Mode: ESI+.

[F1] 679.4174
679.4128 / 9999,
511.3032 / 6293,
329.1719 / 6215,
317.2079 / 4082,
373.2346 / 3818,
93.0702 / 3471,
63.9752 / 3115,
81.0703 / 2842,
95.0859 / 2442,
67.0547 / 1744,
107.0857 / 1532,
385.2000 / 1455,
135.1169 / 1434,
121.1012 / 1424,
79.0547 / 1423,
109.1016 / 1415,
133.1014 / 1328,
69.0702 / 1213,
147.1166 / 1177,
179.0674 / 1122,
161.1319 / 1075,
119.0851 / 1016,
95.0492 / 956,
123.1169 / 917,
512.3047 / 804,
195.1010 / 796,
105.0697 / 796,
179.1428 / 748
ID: Small ions: 119.0851 C9H11+, 109.1016 C8H13+, 107.0857 C8H11+, 105.0697 C8H9+, 95.0859 C7H11+, 95.0492 C6H7O+, 93.0702 C7H9+, 81.0703 C6H9+, 79.0547 C6H7+, 69.0702 C5H9+, 67.0547 C5H7+. Formula: undetermined. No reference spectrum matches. Retention 8.1 min.

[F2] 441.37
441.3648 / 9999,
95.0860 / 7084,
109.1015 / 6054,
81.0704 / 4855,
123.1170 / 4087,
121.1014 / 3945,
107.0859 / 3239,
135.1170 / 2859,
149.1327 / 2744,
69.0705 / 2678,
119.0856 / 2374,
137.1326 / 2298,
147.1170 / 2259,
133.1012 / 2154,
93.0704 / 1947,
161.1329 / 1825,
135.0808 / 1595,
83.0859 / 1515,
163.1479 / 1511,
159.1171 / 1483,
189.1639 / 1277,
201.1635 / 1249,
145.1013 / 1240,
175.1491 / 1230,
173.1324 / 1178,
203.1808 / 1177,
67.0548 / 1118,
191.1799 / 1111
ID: Small ions: 173.1324 C13H17+, 163.1479 C12H19+, 161.1329 C12H17+, 159.1171 C12H15+, 149.1327 C11H17+, 137.1326 C10H17+, 135.0808 C9H11O+, 119.0856 C9H11+, 109.1015 C8H13+, 107.0859 C8H11+, 95.0860 C7H11+, 93.0704 C7H9+, 83.0859 C6H11+, 81.0704 C6H9+, 69.0705 C5H9+, 67.0548 C5H7+. Formula: undetermined. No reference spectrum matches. Retention 8.1 min.

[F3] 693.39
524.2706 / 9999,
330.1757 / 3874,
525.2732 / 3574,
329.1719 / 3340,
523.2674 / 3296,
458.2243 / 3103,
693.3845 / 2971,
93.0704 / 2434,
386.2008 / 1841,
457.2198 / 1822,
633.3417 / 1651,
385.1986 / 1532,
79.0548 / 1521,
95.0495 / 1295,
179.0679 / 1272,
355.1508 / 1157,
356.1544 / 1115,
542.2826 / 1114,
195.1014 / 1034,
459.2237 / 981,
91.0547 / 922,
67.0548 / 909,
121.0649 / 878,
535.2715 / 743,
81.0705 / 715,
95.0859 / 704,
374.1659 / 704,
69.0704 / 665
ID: Small ions: 121.0649 C8H9O+, 95.0859 C7H11+, 95.0495 C6H7O+, 93.0704 C7H9+, 91.0547 C7H7+, 81.0705 C6H9+, 79.0548 C6H7+, 69.0704 C5H9+, 67.0548 C5H7+. Formula: undetermined. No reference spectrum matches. Retention 8.1 min.

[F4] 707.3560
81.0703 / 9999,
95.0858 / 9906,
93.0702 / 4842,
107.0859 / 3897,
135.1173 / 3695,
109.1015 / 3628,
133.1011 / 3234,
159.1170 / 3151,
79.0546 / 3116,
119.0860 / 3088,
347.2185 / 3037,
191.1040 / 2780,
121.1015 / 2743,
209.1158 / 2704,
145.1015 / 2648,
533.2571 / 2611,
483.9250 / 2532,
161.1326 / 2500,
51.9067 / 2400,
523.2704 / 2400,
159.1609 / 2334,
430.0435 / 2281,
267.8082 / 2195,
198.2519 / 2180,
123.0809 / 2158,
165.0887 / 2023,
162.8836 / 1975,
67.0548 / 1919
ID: Small ions: 161.1326 C12H17+, 159.1609 C7H19N4+, 159.1170 C12H15+, 123.0809 C8H11O+, 119.0860 C9H11+, 109.1015 C8H13+, 107.0859 C8H11+, 95.0858 C7H11+, 93.0702 C7H9+, 81.0703 C6H9+, 79.0546 C6H7+, 67.0548 C5H7+. Formula: undetermined. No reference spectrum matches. Retention 8.1 min.

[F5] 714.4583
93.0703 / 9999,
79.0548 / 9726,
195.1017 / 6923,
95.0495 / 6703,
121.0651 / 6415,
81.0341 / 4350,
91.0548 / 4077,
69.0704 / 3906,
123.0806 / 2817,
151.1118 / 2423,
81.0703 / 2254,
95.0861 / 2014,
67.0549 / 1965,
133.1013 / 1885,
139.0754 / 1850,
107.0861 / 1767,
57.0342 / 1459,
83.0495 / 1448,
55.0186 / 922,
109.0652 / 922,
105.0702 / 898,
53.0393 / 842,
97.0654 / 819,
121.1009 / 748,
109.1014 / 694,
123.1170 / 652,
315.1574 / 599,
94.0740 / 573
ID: Small ions: 151.1118 C10H15O+, 123.0806 C8H11O+, 121.0651 C8H9O+, 109.1014 C8H13+, 109.0652 C7H9O+, 107.0861 C8H11+, 105.0702 C8H9+, 97.0654 C6H9O+, 95.0861 C7H11+, 95.0495 C6H7O+, 93.0703 C7H9+, 91.0548 C7H7+, 83.0495 C5H7O+, 81.0703 C6H9+, 81.0341 C5H5O+, 79.0548 C6H7+, 69.0704 C5H9+, 67.0549 C5H7+, 57.0342 C3H5O+. Possible markers: 91.0548 (benzyl or tropylium). Formula: undetermined. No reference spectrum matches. Retention 8.1 min.

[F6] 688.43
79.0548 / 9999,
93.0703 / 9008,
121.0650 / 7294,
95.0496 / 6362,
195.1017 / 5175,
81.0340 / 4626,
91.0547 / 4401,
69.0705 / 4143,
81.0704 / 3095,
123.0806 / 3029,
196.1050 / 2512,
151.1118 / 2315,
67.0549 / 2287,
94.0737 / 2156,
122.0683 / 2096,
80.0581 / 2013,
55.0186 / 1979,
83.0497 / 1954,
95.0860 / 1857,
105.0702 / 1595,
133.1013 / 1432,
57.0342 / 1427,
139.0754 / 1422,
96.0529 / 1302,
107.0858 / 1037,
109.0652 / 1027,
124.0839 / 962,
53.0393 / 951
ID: Small ions: 151.1118 C10H15O+, 123.0806 C8H11O+, 121.0650 C8H9O+, 109.0652 C7H9O+, 107.0858 C8H11+, 105.0702 C8H9+, 95.0860 C7H11+, 95.0496 C6H7O+, 93.0703 C7H9+, 91.0547 C7H7+, 83.0497 C5H7O+, 81.0704 C6H9+, 81.0340 C5H5O+, 79.0548 C6H7+, 69.0705 C5H9+, 67.0549 C5H7+. Possible markers: 91.0547 (benzyl or tropylium). Formula: undetermined. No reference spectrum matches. Retention 8.2 min.

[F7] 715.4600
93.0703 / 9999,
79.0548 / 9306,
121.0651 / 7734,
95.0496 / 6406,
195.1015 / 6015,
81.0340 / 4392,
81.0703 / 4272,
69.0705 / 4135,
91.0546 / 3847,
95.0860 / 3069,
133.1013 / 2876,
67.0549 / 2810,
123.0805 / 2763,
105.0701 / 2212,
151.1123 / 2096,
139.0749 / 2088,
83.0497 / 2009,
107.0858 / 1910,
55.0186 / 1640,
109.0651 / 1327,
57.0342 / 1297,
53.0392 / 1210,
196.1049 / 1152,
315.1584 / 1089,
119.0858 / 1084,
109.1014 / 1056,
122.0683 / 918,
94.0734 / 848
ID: Small ions: 151.1123 C10H15O+, 123.0805 C8H11O+, 121.0651 C8H9O+, 119.0858 C9H11+, 109.1014 C8H13+, 109.0651 C7H9O+, 107.0858 C8H11+, 105.0701 C8H9+, 95.0860 C7H11+, 95.0496 C6H7O+, 93.0703 C7H9+, 91.0546 C7H7+, 83.0497 C5H7O+, 81.0703 C6H9+, 81.0340 C5H5O+, 79.0548 C6H7+, 69.0705 C5H9+, 67.0549 C5H7+, 57.0342 C3H5O+, 53.0392 C4H5+. Possible markers: 91.0546 (benzyl or tropylium). Formula: undetermined. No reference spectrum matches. Retention 8.2 min.

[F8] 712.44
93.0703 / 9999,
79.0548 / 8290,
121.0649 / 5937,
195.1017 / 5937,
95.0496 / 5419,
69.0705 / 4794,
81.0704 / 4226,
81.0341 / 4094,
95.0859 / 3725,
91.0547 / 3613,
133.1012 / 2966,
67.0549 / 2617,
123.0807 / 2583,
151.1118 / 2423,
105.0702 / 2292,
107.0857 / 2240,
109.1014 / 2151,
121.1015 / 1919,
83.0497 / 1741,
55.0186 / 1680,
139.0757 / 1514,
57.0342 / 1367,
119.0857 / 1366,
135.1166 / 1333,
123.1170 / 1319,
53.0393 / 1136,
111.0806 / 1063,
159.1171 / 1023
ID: Small ions: 159.1171 C12H15+, 151.1118 C10H15O+, 139.0757 C8H11O2+, 123.0807 C8H11O+, 121.0649 C8H9O+, 119.0857 C9H11+, 111.0806 C7H11O+, 109.1014 C8H13+, 107.0857 C8H11+, 105.0702 C8H9+, 95.0859 C7H11+, 95.0496 C6H7O+, 93.0703 C7H9+, 91.0547 C7H7+, 83.0497 C5H7O+, 81.0704 C6H9+, 81.0341 C5H5O+, 79.0548 C6H7+, 69.0705 C5H9+, 67.0549 C5H7+, 57.0342 C3H5O+. Possible markers: 91.0547 (benzyl or tropylium). Formula: undetermined. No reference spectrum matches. Retention 8.2 min.

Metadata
Source: Euphorbiaceae
MS platform: Q-Exactive Plus
Preparation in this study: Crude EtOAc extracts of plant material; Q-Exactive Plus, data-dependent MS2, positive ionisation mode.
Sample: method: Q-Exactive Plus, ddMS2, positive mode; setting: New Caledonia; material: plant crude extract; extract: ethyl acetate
Title: New Caledonian Euphorbiaceae part1
Accession: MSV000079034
